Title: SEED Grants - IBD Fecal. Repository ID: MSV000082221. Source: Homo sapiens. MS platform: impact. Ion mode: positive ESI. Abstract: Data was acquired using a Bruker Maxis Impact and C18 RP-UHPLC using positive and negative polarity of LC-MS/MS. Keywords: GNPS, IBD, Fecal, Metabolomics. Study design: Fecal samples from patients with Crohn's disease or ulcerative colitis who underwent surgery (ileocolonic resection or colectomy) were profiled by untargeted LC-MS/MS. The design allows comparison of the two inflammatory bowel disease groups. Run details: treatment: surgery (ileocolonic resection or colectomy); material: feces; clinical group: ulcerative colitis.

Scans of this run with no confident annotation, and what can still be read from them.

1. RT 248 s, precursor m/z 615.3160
	190.083: 20
	202.085: 30
	315.168: 37
	327.168: 25
	365.148: 18
	367.162: 42
	491.238: 24 C28H36NaO6+
	492.246: 100
	595.350: 20
	615.314: 49 precursor
-> Tentatively Urobilinogen, CCC1=C(C)C(Cc2[nH]c(Cc3[nH]c(CC4NC(=O)C(C)=C4CC)c(C)c3CCC(=O)O)c(CCC(=O)O)c2C)NC1=O (C33H44N4O6, [M+Na]+). Likely class: Tetrapyrroles and derivatives.
Structure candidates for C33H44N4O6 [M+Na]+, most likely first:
  Urobilinogen, CCC1=C(C)C(Cc2[nH]c(Cc3[nH]c(CC4NC(=O)C(C)=C4CC)c(C)c3CCC(=O)O)c(CCC(=O)O)c2C)NC1=O, p=52%
  CCC1=C(C)C(Cc2[nH]c(Cc3[nH]c(CC4NC(=O)C(CC)=C4C)c(C)c3CCC(=O)O)c(CCC(=O)O)c2C)NC1=O, p=7%
  not listed, p=41%

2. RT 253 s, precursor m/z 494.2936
	180.103: 5 C10H14NO2+
	396.328: 38 C27H42NO+ loss of H2O4S
	397.328: 18
	414.337: 100 C27H44NO2+ loss of SO3
	415.340: 29
	474.360: 5
	494.295: 15 precursor
-> Likely formula C27H43NO5S ([M+H]+, ion C27H44NO5S+).

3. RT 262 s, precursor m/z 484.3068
	331.165: 5
	358.154: 4
	359.159: 9
	360.162: 6
	448.286: 13 C29H38NO3+ loss of 2 H2O
	449.287: 7
	466.297: 50 C29H40NO4+ loss of H2O
	467.299: 19
	468.304: 7
	484.305: 100 precursor
-> Likely formula C29H41NO5 ([M+H]+, ion C29H42NO5+).
Structure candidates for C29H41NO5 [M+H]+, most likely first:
  CC1CC(=O)C2CC(=O)C3C(C)(CC45OC(=O)CC3(C)C4(C)CCC34CC(C)CC(CN35)O4)C2C1 (in silico), p=13%
  C=C1CC2C(CC(=O)C3C2(C)CC24OC(=O)CC3(C)C2(C)CCC23CC(C)CC(CN24)O3)CC1O, p=6%
  not listed, p=81%

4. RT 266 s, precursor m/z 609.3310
	124.076: 7 C7H10NO+
	164.070: 8 C9H10NO2+
	180.102: 100 C10H14NO2+
	181.105: 14
	182.082: 7 C9H12NO3+
	303.169: 46 C17H23N2O3+
	304.174: 7
	317.154: 6 C22H21O2+
	358.185: 7 C17H28NO7+
	464.217: 9 C26H30N3O5+
-> Likely formula C33H44N4O7 ([M+H]+, ion C33H45N4O7+). Likely class: Tetrapyrroles and derivatives.
Structure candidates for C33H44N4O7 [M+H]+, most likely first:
  CCC1=C(C)C(Cc2[nH]c(Cc3[nH]c(CC4NC(=O)C(C)=C4CCO)c(C)c3CCC(=O)O)c(CCC(=O)O)c2C)NC1=O, p=30%
  CC=C1C(=O)NC(Cc2[nH]c(Cc3[nH]c(=CC4NC(=O)C(C)C4CC)c(=CO)c3CCC(=O)O)c(CCC(=O)O)c2C)C1C, p=4%
  CCC1C(=O)NC(Cc2[nH]c(Cc3[nH]c(C=C4NC(=O)C(C)C4CC)c(C)c3CCC(=O)O)c(CCC(=O)O)c2C)C1=CO, p=4%
  not listed, p=62%

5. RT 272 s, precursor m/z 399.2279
	107.050: 37 C7H7O+
	108.081: 20 C7H10N+
	150.093: 20 C9H12NO+
	168.102: 100 C9H14NO2+
	169.105: 6
	233.164: 7 C14H21N2O+
	272.127: 8 C16H18NO3+
	274.143: 12 C16H20NO3+
	275.175: 7 C16H23N2O2+
	293.184: 15 C16H25N2O3+
-> Likely formula C23H30N2O4 ([M+H]+, ion C23H31N2O4+).

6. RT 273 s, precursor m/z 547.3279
	166.086: 4 C9H12NO2+
	299.176: 36 C18H23N2O2+
	300.182: 23
	301.191: 74 C18H25N2O2+
	302.194: 11
	424.260: 100 C25H34N3O3+
	425.262: 24
	426.275: 66 C25H36N3O3+
	427.277: 15
	547.333: 4 precursor
-> Likely formula C32H42N4O4 ([M+H]+, ion C32H43N4O4+). Likely class: Tetrapyrroles and derivatives.

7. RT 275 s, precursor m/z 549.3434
	299.176: 100 C18H23N2O2+
	300.182: 91
	301.188: 26
	422.243: 4
	423.251: 4 C27H35O4+
	424.260: 16
	425.266: 18 C27H37O4+
	426.274: 10 C25H36N3O3+
	547.331: 8
	549.343: 25 precursor
-> Likely formula C32H44N4O4 ([M+H]+, ion C32H45N4O4+). Likely class: Tetrapyrroles and derivatives. This scan alone may not settle the call.

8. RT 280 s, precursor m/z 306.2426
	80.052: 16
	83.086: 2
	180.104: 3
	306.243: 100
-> Ion formula C19H32NO2+; adduct and structure open. This scan alone may not settle the call.

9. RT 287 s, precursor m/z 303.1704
	124.076: 9 C7H10NO+
	148.075: 9 C9H10NO+
	166.086: 9 C9H12NO2+
	215.118: 21 C13H15N2O+ loss of C4H8O2
	228.127: 12
	229.133: 9 C14H17N2O+ loss of C3H6O2
	230.140: 13
	243.149: 100 C15H19N2O+ loss of C2H4O2
	244.152: 16
	303.171: 22 precursor
-> Tentatively CCC1=C(C)C(=O)NC1=Cc1[nH]c(C)c(CCC(=O)O)c1C or a related isomer (C17H22N2O3, [M+H]+). Likely class: Tetrapyrroles and derivatives.
Structure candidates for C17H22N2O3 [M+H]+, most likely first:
  CCC1=C(C)C(=O)NC1=Cc1[nH]c(C)c(CCC(=O)O)c1C, p=20%
  CCC1=C(CC)C(=Cc2[nH]cc(CCC(=O)O)c2C)NC1=O, p=4%
  CCC1=C(C)C(=O)NC1=Cc1cc(C)c(CCCC(=O)O)[nH]1, p=3%
  not listed, p=73%

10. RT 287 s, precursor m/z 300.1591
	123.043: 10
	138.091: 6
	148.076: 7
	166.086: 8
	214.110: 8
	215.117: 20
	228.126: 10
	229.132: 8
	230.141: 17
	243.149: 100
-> Best ion formula, uncertain: C18H22NO3+. Much of the strong signal is not assigned to this ion.

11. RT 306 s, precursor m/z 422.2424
	130.065: 100 C9H8N+
	131.070: 11
	145.100: 5 C11H13+
	168.102: 29 C9H14NO2+
	169.103: 6
	180.100: 21 C10H14NO2+
	213.164: 9 C16H21+
	293.182: 4
	295.143: 8 C18H19N2O2+
	385.313: 13
-> Likely formula C25H31N3O3 ([M+H]+, ion C25H32N3O3+).

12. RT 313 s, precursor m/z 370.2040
	86.005: 19 C3H4NS+
	105.071: 13 C8H9+
	116.069: 13 C5H10NO2+
	132.012: 100 C4H6NO2S+
	189.164: 15 C14H21+
	264.177: 37 C16H26NS+
	310.184: 56 C17H28NO2S+ loss of C2H4O2
	324.197: 35 C18H30NO2S+ loss of CH2O2
	355.265: 13
	370.203: 31 precursor
-> Likely formula C19H31NO4S ([M+H]+, ion C19H32NO4S+). Likely class: Carboxylic acids and derivatives.

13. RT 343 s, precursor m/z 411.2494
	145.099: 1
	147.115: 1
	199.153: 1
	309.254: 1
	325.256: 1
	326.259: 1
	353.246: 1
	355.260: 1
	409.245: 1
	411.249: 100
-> Ion formula C24H36NaO4+; adduct and structure open. Likely class: Steroids and steroid derivatives.

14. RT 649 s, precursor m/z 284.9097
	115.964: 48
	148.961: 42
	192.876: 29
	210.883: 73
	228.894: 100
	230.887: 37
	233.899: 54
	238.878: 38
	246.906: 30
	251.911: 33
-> Reads as inorganic or metal-containing ion.

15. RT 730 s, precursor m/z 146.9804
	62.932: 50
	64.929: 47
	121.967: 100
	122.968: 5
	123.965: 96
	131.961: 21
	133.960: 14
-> Reads as inorganic or metal-containing ion.

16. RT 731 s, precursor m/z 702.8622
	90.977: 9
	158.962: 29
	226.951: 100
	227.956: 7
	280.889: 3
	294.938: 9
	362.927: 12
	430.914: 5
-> Probably not a sample metabolite as such: salt cluster ion, C7H14O21P2Na9+. This scan alone may not settle the call.

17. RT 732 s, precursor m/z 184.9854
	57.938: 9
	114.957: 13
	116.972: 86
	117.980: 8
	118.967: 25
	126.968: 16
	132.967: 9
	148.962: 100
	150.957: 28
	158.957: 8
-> Reads as inorganic or metal-containing ion.

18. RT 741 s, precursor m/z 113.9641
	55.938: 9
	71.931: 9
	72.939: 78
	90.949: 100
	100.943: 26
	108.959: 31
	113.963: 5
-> Reads as inorganic or metal-containing ion.

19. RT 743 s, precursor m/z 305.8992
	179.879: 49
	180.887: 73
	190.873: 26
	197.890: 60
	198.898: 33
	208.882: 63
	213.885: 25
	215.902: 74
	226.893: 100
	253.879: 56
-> Reads as inorganic or metal-containing ion.

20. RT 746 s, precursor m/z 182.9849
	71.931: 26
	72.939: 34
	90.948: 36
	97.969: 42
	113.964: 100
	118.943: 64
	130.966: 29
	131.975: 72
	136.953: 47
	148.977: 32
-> Reads as inorganic or metal-containing ion.

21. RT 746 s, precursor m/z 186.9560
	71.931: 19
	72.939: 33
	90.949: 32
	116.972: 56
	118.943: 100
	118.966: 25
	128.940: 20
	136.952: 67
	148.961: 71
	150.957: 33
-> Reads as inorganic or metal-containing ion.

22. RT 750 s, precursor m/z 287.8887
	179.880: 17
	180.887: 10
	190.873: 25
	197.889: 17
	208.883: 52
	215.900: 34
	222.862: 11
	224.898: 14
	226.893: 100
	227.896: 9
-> Reads as inorganic or metal-containing ion.
